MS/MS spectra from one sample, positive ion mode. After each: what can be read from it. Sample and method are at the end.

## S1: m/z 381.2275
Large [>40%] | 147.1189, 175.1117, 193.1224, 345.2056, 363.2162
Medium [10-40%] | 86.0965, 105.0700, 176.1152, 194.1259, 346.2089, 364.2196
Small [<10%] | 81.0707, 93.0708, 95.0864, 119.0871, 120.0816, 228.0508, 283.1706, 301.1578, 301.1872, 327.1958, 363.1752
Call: Precursor loses H2O to 363.2162, 2 H2O to 345.2056. Fragments with one fitting formula: 105.0700 C8H9+, 95.0864 C7H11+, 93.0708 C7H9+, 86.0965 C5H12N+, 81.0707 C6H9+. Tentative formulas, best first: C22H29N4O2+ (score 0.40, explains 68%). It comes off at 3.2 min.

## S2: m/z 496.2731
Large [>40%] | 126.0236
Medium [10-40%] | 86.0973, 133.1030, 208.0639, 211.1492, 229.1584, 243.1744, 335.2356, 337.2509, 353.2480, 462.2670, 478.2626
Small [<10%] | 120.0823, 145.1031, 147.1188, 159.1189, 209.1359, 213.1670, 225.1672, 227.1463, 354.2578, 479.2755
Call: Ion formula C26H42NO6S+; adduct and structure open. Class: Steroids and steroid derivatives. It comes off at 3.1 min.
Fragment ions: 86.0973 C5H12N+ | 208.0639 C7H14NO4S+ | 209.1359 C13H21S+ | 211.1492 C16H19+ | 213.1670 C13H25S+ | 225.1672 C14H25S+ | 227.1463 C13H23OS+ | 229.1584 C16H21O+ | 243.1744 C17H23O+ | 335.2356 C24H31O+ | 337.2509 C24H33O+ | 353.2480 C24H33O2+ | 478.2626 C26H40NO5S+ (H2O lost)

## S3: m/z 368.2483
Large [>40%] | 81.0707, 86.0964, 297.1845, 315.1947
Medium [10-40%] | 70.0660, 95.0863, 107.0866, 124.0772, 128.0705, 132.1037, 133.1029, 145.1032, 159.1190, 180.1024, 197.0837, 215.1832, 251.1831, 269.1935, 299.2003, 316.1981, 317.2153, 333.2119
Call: Precursor loses H2O + NH3 to 333.2119. Fragments with one fitting formula: 95.0863 C7H11+, 86.0964 C5H12N+, 81.0707 C6H9+, 70.0660 C4H8N+. It comes off at 3.2 min.

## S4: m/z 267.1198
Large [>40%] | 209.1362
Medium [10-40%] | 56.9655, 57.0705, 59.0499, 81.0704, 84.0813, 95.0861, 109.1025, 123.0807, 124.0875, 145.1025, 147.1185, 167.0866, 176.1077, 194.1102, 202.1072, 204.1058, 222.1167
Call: Fragments with one fitting formula: 123.0807 C8H11O+, 95.0861 C7H11+, 81.0704 C6H9+, 59.0499 C3H7O+, 57.0705 C4H9+. It comes off at 3.1 min.

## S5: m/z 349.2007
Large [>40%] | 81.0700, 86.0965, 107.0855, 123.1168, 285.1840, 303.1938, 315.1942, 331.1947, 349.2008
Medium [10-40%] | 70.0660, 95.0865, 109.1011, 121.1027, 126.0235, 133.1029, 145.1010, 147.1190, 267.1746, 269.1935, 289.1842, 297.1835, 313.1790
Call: Precursor loses 2 H2O to 313.1790, CH2O2 + H2O to 285.1840. Fragments with one fitting formula: 145.1010 C11H13+, 123.1168 C9H15+, 109.1011 C8H13+, 107.0855 C8H11+, 95.0865 C7H11+, 86.0965 C5H12N+, 81.0700 C6H9+, 70.0660 C4H8N+. It comes off at 3.1 min.

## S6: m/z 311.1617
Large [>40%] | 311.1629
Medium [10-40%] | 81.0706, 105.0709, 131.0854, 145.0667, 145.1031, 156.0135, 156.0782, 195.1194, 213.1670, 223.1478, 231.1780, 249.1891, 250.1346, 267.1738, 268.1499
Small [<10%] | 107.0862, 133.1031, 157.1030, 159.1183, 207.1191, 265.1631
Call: Fragments with one fitting formula: 131.0854 C10H11+, 107.0862 C8H11+, 81.0706 C6H9+. It comes off at 3.2 min.

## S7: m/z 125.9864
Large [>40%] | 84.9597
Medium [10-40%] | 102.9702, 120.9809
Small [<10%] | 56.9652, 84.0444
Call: Probably not a sample metabolite as such: calcium adduct ion, CaC3H4NO2+. It comes off at 3.1 min.

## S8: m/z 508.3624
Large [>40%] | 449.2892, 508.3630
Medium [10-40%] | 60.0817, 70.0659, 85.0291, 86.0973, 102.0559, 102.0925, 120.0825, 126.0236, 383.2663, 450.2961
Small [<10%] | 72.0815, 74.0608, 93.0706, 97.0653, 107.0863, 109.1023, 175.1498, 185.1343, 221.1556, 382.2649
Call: Ion formula probably C29H50NO6+. Another ion of the same compound would help confirm this. It comes off at 3.2 min.
Fragment ions: 85.0291 C4H5O2+ | 93.0706 C7H9+ | 97.0653 C6H9O+ | 107.0863 C8H11+ | 383.2663 C21H37NO5+• | 449.2892 C26H41O6+ (C3H9N lost) | 450.2961 C26H42O6+• | 508.3630 C29H50NO6+ (precursor)

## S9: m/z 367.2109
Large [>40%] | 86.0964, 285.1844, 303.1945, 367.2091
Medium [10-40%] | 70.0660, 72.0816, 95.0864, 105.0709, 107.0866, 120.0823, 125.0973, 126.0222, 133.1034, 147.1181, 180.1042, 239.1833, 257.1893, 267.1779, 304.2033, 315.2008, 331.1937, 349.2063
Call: Precursor loses CH2O2 + H2O to 303.1945. Fragments with one fitting formula: 105.0709 C8H9+, 95.0864 C7H11+, 86.0964 C5H12N+, 72.0816 C4H10N+, 70.0660 C4H8N+. It comes off at 3.1 min.

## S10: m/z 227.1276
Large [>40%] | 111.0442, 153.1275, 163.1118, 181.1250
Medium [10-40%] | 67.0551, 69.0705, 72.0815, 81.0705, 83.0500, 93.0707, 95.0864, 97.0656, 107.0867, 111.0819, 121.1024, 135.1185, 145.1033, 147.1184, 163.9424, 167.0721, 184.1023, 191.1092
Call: Ion C12H19O4+, likely [M+H]+ of C12H18O4; structure open. This scan alone may not settle the call. It comes off at 3.1 min.
Fragment ions: 67.0551 C5H7+ | 69.0705 C5H9+ | 81.0705 C6H9+ | 83.0500 C5H7O+ | 93.0707 C7H9+ | 95.0864 C7H11+ | 97.0656 C6H9O+ | 111.0442 C6H7O2+ | 153.1275 C10H17O+ (C2H2O3 lost) | 163.1118 C11H15O+ (CH2O2 + H2O lost)

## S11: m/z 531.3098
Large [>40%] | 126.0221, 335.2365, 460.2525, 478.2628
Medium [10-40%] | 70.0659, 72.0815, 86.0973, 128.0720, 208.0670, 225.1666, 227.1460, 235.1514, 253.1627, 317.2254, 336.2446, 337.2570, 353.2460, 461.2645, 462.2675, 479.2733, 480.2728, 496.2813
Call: [M+NH4]+ of C26H43NO7S; a weak lead is 7-oxo-taurodeoxycholate, CC(CCC(=O)NCCS(=O)(=O)O)C1CCC2C3C(=O)CC4CC(O)CCC4(C)C3CC(O)C12C or something close to it. Class: Steroids and steroid derivatives. It comes off at 3.2 min.
Candidates for C26H43NO7S [M+NH4]+, with the chance of each: 7-oxo-taurodeoxycholate, CC(CCC(=O)NCCS(=O)(=O)O)C1CCC2C3C(=O)CC4CC(O)CCC4(C)C3CC(O)C12C 0.39 | not listed 0.61
Fragment ions: 70.0659 C4H8N+ | 72.0815 C4H10N+ | 86.0973 C5H12N+ | 126.0221 C2H8NO3S+ | 208.0670 C10H12N2OS+• | 225.1666 C14H25S+ | 227.1460 C13H23OS+ | 235.1514 C15H23S+ | 253.1627 C15H25OS+ | 460.2525 C26H38NO4S+ (H9NO3 lost) | 478.2628 C26H40NO5S+ (2 H2O + NH3 lost)

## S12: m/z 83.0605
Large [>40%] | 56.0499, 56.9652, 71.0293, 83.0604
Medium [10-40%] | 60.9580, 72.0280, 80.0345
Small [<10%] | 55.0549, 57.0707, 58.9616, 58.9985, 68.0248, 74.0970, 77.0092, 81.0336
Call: Ion formula C4H7N2+; adduct and structure open. This scan alone may not settle the call. Much of the strong signal is not assigned to this ion. It comes off at 3.1 min.

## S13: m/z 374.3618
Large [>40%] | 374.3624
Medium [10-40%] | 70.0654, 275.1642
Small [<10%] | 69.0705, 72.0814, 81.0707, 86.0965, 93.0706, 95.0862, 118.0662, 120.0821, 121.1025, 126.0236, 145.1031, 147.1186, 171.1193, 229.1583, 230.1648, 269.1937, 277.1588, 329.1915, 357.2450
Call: Fragments with one fitting formula: 95.0862 C7H11+, 86.0965 C5H12N+, 81.0707 C6H9+, 70.0654 C4H8N+, 69.0705 C5H9+. It comes off at 3.2 min.

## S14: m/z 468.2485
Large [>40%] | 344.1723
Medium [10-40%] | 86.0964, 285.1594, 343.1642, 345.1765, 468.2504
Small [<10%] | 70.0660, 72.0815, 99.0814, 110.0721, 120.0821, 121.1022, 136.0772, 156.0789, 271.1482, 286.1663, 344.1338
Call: Fragments with one fitting formula: 86.0964 C5H12N+, 72.0815 C4H10N+, 70.0660 C4H8N+. It comes off at 3.1 min.

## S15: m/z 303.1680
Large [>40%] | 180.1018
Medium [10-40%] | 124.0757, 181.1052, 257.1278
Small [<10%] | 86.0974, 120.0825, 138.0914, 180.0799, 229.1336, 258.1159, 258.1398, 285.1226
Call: Ion formula probably C17H23N2O3+. May be an in-source fragment. It comes off at 3.1 min.
Fragment ions: 124.0757 C7H10NO+ | 180.1018 C10H14NO2+ | 257.1278 C15H17N2O2+ (C2H6O lost)

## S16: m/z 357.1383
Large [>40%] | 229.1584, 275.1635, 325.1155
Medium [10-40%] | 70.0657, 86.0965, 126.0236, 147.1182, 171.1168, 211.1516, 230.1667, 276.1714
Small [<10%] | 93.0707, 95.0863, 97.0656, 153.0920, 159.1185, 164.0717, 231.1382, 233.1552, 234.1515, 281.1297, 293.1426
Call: Fragments with one fitting formula: 171.1168 C13H15+, 153.0920 C9H13O2+, 97.0656 C6H9O+, 95.0863 C7H11+, 93.0707 C7H9+, 86.0965 C5H12N+, 70.0657 C4H8N+. It comes off at 3.1 min.

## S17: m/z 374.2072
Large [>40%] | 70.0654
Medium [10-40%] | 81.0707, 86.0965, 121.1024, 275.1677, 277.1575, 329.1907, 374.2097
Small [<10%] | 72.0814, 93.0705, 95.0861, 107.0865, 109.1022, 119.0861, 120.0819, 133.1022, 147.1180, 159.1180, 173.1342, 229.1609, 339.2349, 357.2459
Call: Ion C20H28N3O4+, likely [M+H]+ of C20H27N3O4; structure open. It comes off at 3.2 min.
Fragment ions: 70.0654 C4H8N+ | 72.0814 C4H10N+ | 81.0707 C6H9+ | 86.0965 C5H12N+ | 95.0861 C7H11+ | 107.0865 C8H11+ | 119.0861 C9H11+ | 277.1575 C18H19N3+• | 374.2097 C20H28N3O4+ (precursor)

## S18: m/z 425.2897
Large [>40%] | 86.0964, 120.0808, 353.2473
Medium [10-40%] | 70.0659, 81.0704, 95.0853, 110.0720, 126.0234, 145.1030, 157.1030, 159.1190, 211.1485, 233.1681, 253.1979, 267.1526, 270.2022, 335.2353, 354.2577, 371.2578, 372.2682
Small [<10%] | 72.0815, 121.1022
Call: Precursor loses 3 H2O to 371.2578. Fragments with one fitting formula: 121.1022 C9H13+, 120.0808 C8H10N+, 95.0853 C7H11+, 86.0964 C5H12N+, 81.0704 C6H9+, 72.0815 C4H10N+, 70.0659 C4H8N+. It comes off at 3.1 min.

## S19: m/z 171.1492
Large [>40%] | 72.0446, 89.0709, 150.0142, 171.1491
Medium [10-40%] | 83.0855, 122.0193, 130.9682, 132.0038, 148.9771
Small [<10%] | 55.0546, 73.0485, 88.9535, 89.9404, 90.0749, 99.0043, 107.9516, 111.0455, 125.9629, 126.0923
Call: [M+H]+ of C9H18N2O; best candidate, uncertain: 3-Cyclohexyl-1,1-dimethylurea, CN(C)C(=O)NC1CCCCC1. It comes off at 3.1 min.
Candidates for C9H18N2O [M+H]+, with the chance of each: 3-Cyclohexyl-1,1-dimethylurea, CN(C)C(=O)NC1CCCCC1 0.62 | not listed 0.38
Fragment ions: 55.0546 C4H7+ | 72.0446 C3H6NO+ (C6H13N lost) | 83.0855 C6H11+ (C3H8N2O lost) | 89.0709 C3H9N2O+ (C6H10 lost) | 171.1491 C9H19N2O+ (precursor)

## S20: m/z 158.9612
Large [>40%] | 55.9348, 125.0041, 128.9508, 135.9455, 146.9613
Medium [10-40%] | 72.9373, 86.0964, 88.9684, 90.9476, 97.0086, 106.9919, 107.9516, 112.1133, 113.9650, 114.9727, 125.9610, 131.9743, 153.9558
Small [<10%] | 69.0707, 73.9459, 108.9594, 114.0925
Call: Reads as inorganic or metal-containing ion. It comes off at 3.2 min.

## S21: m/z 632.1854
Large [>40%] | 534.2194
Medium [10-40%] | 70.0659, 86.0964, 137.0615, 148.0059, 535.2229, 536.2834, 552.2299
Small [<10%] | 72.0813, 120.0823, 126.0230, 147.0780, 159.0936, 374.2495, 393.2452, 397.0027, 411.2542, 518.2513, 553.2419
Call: Precursor loses SO3 to 552.2299. Fragments with one fitting formula: 86.0964 C5H12N+, 70.0659 C4H8N+. It comes off at 3.2 min.

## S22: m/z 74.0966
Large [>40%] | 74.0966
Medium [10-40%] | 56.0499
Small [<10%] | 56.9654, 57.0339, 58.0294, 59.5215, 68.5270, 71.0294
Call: Ion formula probably C4H12N+. This scan alone may not settle the call. It comes off at 3.1 min.

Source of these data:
Sample origin: Mus musculus
Instrument: Q-Exactive
Preparation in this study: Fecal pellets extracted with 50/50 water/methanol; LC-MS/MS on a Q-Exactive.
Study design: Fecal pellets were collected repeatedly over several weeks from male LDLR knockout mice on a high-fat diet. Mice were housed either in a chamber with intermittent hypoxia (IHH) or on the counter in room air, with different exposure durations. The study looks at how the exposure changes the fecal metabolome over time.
This injection: time: collection 6; treatment: room air control; setting: On counter; latitude and longitude as deposited: 32.84 N, 117.26 W; material: feces; cage: 4; genotype: LDLR knockout; dose: 8 weeks; extract: 50/50 water/methanol; medium: high-fat diet
Study: Mouse Fecal Metabolites
MassIVE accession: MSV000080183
